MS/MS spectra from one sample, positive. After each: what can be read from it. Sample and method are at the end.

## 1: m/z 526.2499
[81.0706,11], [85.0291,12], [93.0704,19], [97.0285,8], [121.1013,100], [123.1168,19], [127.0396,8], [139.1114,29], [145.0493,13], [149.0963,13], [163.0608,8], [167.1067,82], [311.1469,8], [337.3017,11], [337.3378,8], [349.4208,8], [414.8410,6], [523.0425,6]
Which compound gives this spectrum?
[M+NH4]+ of C22H36O13; a weak lead is CC(=CCOC1OC(CO)C(O)C(O)C1O)CCC=C(C)C(=O)OC1OC(CO)C(O)C(O)C1O or something close to it. (p = 0.51). RT = 3.6 min.
Assigned peaks: 81.0706 C6H9+; 85.0291 C4H5O2+; 93.0704 C7H9+; 97.0285 C5H5O2+; 121.1013 C9H13+; 123.1168 C9H15+; 127.0396 C6H7O3+; 139.1114 C9H15O+; 145.0493 C6H9O4+; 149.0963 C10H13O+; 163.0608 C6H11O5+; 167.1067 C10H15O2+
Chance of each structure for C22H36O13 [M+NH4]+: CC(=CCOC1OC(CO)C(O)C(O)C1O)CCC=C(C)C(=O)OC1OC(CO)C(O)C(O)C1O, p=0.20; 6-O-Oleuropeoylsucrose, CC(C)(O)C1CC=C(C(=O)OCC2OC(OC3(CO)OC(CO)C(O)C3O)C(O)C(O)C2O)CC1, p=0.03; not listed, p=0.77

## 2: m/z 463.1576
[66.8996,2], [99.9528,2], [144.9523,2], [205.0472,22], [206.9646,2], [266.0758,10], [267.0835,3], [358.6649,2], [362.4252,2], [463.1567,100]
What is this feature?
Tentatively COc1cc(C(O)C(CO)Oc2c(OC)cc(C(O)C(O)CO)cc2OC)ccc1O (C21H28O10, [M+Na]+). (p = 0.58). RT = 3.6 min.
Assigned peaks: 205.0472 C9H10NaO4+; 266.0758 C11H15NaO6+•; 267.0835 C11H16NaO6+; 463.1567 precursor
Chance of each structure for C21H28O10 [M+Na]+: COc1cc(C(O)C(CO)Oc2c(OC)cc(C(O)C(O)CO)cc2OC)ccc1O, p=0.58; not listed, p=0.42

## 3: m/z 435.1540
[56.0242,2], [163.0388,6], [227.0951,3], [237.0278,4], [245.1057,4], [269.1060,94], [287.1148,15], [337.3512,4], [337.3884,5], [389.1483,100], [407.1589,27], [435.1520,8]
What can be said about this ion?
Reads as metal adduct ion. (p = 0.74). RT = 3.4 min

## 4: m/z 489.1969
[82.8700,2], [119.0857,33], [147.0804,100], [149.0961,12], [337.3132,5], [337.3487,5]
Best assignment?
Tentative composition C22H33O12+. (p = 0.80). RT = 3.5 min.
Assigned peaks: 119.0857 C9H11+; 147.0804 C10H11O+; 149.0961 C10H13O+

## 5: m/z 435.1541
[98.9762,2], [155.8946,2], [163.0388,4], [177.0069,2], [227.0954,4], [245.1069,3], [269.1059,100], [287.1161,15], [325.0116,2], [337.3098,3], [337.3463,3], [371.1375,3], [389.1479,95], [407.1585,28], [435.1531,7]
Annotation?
Reads as metal adduct ion. (p = 0.74). RT = 3.4 min

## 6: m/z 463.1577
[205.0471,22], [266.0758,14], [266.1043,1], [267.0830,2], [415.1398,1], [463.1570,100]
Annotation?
Tentatively COc1cc(C(O)C(CO)Oc2c(OC)cc(C(O)C(O)CO)cc2OC)ccc1O (C21H28O10, [M+Na]+). (p = 0.61). RT = 3.6 min.
Assigned peaks: 205.0471 C9H10NaO4+; 266.0758 C11H15NaO6+•; 267.0830 C11H16NaO6+; 463.1570 precursor
Chance of each structure for C21H28O10 [M+Na]+: COc1cc(C(O)C(CO)Oc2c(OC)cc(C(O)C(O)CO)cc2OC)ccc1O, p=0.61; not listed, p=0.39

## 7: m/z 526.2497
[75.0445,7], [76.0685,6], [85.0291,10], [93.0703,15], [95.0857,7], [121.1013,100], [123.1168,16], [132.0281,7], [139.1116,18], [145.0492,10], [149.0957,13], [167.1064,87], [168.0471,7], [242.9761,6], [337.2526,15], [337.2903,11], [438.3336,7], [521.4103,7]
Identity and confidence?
[M+NH4]+ of C22H36O13; a weak lead is CC(=CCOC1OC(CO)C(O)C(O)C1O)CCC=C(C)C(=O)OC1OC(CO)C(O)C(O)C1O or something close to it. (p = 0.50). RT = 3.5 min.
Assigned peaks: 75.0445 C3H7O2+; 85.0291 C4H5O2+; 93.0703 C7H9+; 95.0857 C7H11+; 121.1013 C9H13+; 123.1168 C9H15+; 139.1116 C9H15O+; 145.0492 C6H9O4+; 149.0957 C10H13O+; 167.1064 C10H15O2+
Chance of each structure for C22H36O13 [M+NH4]+: CC(=CCOC1OC(CO)C(O)C(O)C1O)CCC=C(C)C(=O)OC1OC(CO)C(O)C(O)C1O, p=0.20; 6-O-Oleuropeoylsucrose, CC(C)(O)C1CC=C(C(=O)OCC2OC(OC3(CO)OC(CO)C(O)C3O)C(O)C(O)C2O)CC1, p=0.03; not listed, p=0.77

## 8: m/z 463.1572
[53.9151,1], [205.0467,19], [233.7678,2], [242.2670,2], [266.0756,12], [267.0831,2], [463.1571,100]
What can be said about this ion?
Tentatively COc1cc(C(O)C(CO)Oc2c(OC)cc(C(O)C(O)CO)cc2OC)ccc1O (C21H28O10, [M+Na]+). (p = 0.60). RT = 3.5 min.
Assigned peaks: 205.0467 C9H10NaO4+; 266.0756 C11H15NaO6+•; 267.0831 C11H16NaO6+; 463.1571 precursor
Chance of each structure for C21H28O10 [M+Na]+: COc1cc(C(O)C(CO)Oc2c(OC)cc(C(O)C(O)CO)cc2OC)ccc1O, p=0.60; not listed, p=0.40

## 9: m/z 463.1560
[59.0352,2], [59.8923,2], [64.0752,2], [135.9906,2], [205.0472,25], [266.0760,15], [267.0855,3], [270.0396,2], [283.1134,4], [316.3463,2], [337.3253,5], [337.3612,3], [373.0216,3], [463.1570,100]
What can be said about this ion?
Tentatively COc1cc(C(O)C(CO)Oc2c(OC)cc(C(O)C(O)CO)cc2OC)ccc1O (C21H28O10, [M+Na]+). This scan alone may not settle the call. (p = 0.58). RT = 3.5 min.
Assigned peaks: 205.0472 C9H10NaO4+; 266.0760 C11H15NaO6+•; 463.1570 precursor
Chance of each structure for C21H28O10 [M+Na]+: COc1cc(C(O)C(CO)Oc2c(OC)cc(C(O)C(O)CO)cc2OC)ccc1O, p=0.58; not listed, p=0.42

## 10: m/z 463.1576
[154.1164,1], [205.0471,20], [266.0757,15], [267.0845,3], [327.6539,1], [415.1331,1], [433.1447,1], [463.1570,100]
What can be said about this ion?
Tentatively COc1cc(C(O)C(CO)Oc2c(OC)cc(C(O)C(O)CO)cc2OC)ccc1O (C21H28O10, [M+Na]+). (p = 0.61). RT = 3.6 min.
Assigned peaks: 205.0471 C9H10NaO4+; 266.0757 C11H15NaO6+•; 267.0845 C11H16NaO6+; 463.1570 precursor
Chance of each structure for C21H28O10 [M+Na]+: COc1cc(C(O)C(CO)Oc2c(OC)cc(C(O)C(O)CO)cc2OC)ccc1O, p=0.61; not listed, p=0.39

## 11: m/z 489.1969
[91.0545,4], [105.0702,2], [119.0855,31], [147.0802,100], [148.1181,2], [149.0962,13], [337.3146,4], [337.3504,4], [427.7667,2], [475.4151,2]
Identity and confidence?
Tentative composition C22H33O12+. (p = 0.80). RT = 3.5 min.
Assigned peaks: 119.0855 C9H11+; 147.0802 C10H11O+; 149.0962 C10H13O+

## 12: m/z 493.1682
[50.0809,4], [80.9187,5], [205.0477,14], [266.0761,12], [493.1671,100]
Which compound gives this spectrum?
Tentative composition C22H30NaO11+. (p = 0.52). RT = 3.6 min.
Assigned peaks: 205.0477 C9H10NaO4+; 266.0761 C11H15NaO6+•; 493.1671 precursor

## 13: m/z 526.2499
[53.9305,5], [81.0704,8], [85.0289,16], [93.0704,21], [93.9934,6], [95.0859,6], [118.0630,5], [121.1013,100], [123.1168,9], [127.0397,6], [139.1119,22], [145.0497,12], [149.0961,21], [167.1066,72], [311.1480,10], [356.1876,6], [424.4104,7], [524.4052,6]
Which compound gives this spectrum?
[M+NH4]+ of C22H36O13; a weak lead is CC(=CCOC1OC(CO)C(O)C(O)C1O)CCC=C(C)C(=O)OC1OC(CO)C(O)C(O)C1O or something close to it. (p = 0.51). RT = 3.5 min.
Assigned peaks: 81.0704 C6H9+; 85.0289 C4H5O2+; 93.0704 C7H9+; 95.0859 C7H11+; 121.1013 C9H13+; 123.1168 C9H15+; 127.0397 C6H7O3+; 139.1119 C9H15O+; 145.0497 C6H9O4+; 149.0961 C10H13O+; 167.1066 C10H15O2+
Chance of each structure for C22H36O13 [M+NH4]+: CC(=CCOC1OC(CO)C(O)C(O)C1O)CCC=C(C)C(=O)OC1OC(CO)C(O)C(O)C1O, p=0.20; 6-O-Oleuropeoylsucrose, CC(C)(O)C1CC=C(C(=O)OCC2OC(OC3(CO)OC(CO)C(O)C3O)C(O)C(O)C2O)CC1, p=0.03; not listed, p=0.77

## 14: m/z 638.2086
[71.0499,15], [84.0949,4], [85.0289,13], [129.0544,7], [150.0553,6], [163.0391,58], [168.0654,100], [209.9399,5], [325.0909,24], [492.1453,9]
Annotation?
Ion C29H36NO15+, likely [M+H]+ of C29H35NO15; structure open. (p = 0.89). RT = 3.4 min.
Assigned peaks: 71.0499 C4H7O+; 85.0289 C4H5O2+; 129.0544 C6H9O3+; 150.0553 C8H8NO2+; 163.0391 C9H7O3+; 168.0654 C8H10NO3+; 325.0909 C15H17O8+

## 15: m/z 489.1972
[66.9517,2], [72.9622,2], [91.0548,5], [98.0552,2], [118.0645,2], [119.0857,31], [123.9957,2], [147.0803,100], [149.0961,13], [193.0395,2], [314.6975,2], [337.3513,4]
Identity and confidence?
Tentative composition C22H33O12+. (p = 0.80). RT = 3.5 min.
Assigned peaks: 91.0548 C7H7+; 119.0857 C9H11+; 147.0803 C10H11O+; 149.0961 C10H13O+

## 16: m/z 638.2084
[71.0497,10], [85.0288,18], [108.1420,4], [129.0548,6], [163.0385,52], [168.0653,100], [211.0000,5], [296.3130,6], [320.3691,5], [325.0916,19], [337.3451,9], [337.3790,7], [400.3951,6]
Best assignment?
Ion C29H36NO15+, likely [M+H]+ of C29H35NO15; structure open. (p = 0.87). RT = 3.4 min.
Assigned peaks: 71.0497 C4H7O+; 85.0288 C4H5O2+; 129.0548 C6H9O3+; 163.0385 C9H7O3+; 168.0653 C8H10NO3+; 325.0916 C15H17O8+

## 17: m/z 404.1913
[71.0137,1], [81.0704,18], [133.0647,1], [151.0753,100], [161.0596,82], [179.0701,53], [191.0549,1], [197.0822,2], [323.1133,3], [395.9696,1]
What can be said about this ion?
Tentative composition C18H30NO9+. This scan alone may not settle the call. (p = 0.72). RT = 3.7 min.
Assigned peaks: 81.0704 C6H9+; 151.0753 C9H11O2+; 161.0596 C10H9O2+; 179.0701 C10H11O3+

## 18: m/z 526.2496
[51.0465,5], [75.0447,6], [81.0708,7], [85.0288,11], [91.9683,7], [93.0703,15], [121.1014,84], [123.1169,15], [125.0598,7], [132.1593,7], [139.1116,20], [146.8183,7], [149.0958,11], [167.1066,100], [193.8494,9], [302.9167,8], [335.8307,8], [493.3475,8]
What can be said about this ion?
[M+NH4]+ of C22H36O13; a weak lead is CC(=CCOC1OC(CO)C(O)C(O)C1O)CCC=C(C)C(=O)OC1OC(CO)C(O)C(O)C1O or something close to it. (p = 0.51). RT = 3.6 min.
Assigned peaks: 75.0447 C3H7O2+; 81.0708 C6H9+; 85.0288 C4H5O2+; 93.0703 C7H9+; 121.1014 C9H13+; 123.1169 C9H15+; 125.0598 C7H9O2+; 139.1116 C9H15O+; 149.0958 C10H13O+; 167.1066 C10H15O2+
Chance of each structure for C22H36O13 [M+NH4]+: CC(=CCOC1OC(CO)C(O)C(O)C1O)CCC=C(C)C(=O)OC1OC(CO)C(O)C(O)C1O, p=0.20; 6-O-Oleuropeoylsucrose, CC(C)(O)C1CC=C(C(=O)OCC2OC(OC3(CO)OC(CO)C(O)C3O)C(O)C(O)C2O)CC1, p=0.03; not listed, p=0.77

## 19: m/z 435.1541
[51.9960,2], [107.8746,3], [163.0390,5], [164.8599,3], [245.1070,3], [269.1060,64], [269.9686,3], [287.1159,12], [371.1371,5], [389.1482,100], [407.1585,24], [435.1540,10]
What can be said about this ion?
Reads as metal adduct ion. (p = 0.74). RT = 3.5 min

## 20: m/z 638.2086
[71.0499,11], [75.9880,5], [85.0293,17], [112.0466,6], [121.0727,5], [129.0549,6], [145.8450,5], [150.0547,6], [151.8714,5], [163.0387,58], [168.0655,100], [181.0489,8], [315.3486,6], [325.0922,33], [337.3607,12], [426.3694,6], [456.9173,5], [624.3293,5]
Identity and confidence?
Ion C29H36NO15+, likely [M+H]+ of C29H35NO15; structure open. (p = 0.86). RT = 3.4 min.
Assigned peaks: 71.0499 C4H7O+; 85.0293 C4H5O2+; 129.0549 C6H9O3+; 150.0547 C8H8NO2+; 163.0387 C9H7O3+; 168.0655 C8H10NO3+; 181.0489 C9H9O4+; 325.0922 C15H17O8+

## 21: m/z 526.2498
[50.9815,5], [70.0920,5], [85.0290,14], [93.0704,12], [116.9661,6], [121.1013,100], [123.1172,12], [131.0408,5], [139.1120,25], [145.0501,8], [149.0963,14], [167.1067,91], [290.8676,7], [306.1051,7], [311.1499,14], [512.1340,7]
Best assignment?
[M+NH4]+ of C22H36O13; a weak lead is CC(=CCOC1OC(CO)C(O)C(O)C1O)CCC=C(C)C(=O)OC1OC(CO)C(O)C(O)C1O or something close to it. (p = 0.51). RT = 3.6 min.
Assigned peaks: 85.0290 C4H5O2+; 93.0704 C7H9+; 121.1013 C9H13+; 123.1172 C9H15+; 139.1120 C9H15O+; 145.0501 C6H9O4+; 149.0963 C10H13O+; 167.1067 C10H15O2+
Chance of each structure for C22H36O13 [M+NH4]+: CC(=CCOC1OC(CO)C(O)C(O)C1O)CCC=C(C)C(=O)OC1OC(CO)C(O)C(O)C1O, p=0.20; 6-O-Oleuropeoylsucrose, CC(C)(O)C1CC=C(C(=O)OCC2OC(OC3(CO)OC(CO)C(O)C3O)C(O)C(O)C2O)CC1, p=0.03; not listed, p=0.77

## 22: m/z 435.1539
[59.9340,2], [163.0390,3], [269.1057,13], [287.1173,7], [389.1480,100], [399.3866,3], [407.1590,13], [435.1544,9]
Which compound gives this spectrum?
Reads as metal adduct ion. (p = 0.74). RT = 3.5 min

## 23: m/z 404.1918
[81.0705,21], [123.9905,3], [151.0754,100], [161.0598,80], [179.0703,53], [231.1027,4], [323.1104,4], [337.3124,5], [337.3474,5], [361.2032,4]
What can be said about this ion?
Tentative composition C18H30NO9+. This ion alone may not settle the call. (p = 0.80). RT = 3.7 min.
Assigned peaks: 81.0705 C6H9+; 151.0754 C9H11O2+; 161.0598 C10H9O2+; 179.0703 C10H11O3+

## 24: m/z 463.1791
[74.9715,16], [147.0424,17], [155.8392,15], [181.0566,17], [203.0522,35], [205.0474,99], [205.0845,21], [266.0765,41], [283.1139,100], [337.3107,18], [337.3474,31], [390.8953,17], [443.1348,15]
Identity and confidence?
Tentative composition C20H31O12+. This scan alone may not settle the call. RT = 3.5 min

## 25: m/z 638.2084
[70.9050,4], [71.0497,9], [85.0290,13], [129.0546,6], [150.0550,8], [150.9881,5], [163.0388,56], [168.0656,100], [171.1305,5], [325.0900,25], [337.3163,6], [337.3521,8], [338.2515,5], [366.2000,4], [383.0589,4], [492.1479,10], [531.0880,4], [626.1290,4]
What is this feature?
Ion C29H36NO15+, likely [M+H]+ of C29H35NO15; structure open. (p = 0.87). RT = 3.5 min.
Assigned peaks: 71.0497 C4H7O+; 85.0290 C4H5O2+; 129.0546 C6H9O3+; 150.0550 C8H8NO2+; 150.9881 C3H3O7+; 163.0388 C9H7O3+; 168.0656 C8H10NO3+

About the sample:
Sample origin: Rotheca myricoides
Instrument: Orbitrap Fusion
Setting: botanical garden, adult live plants
Material: leaf
Dataset: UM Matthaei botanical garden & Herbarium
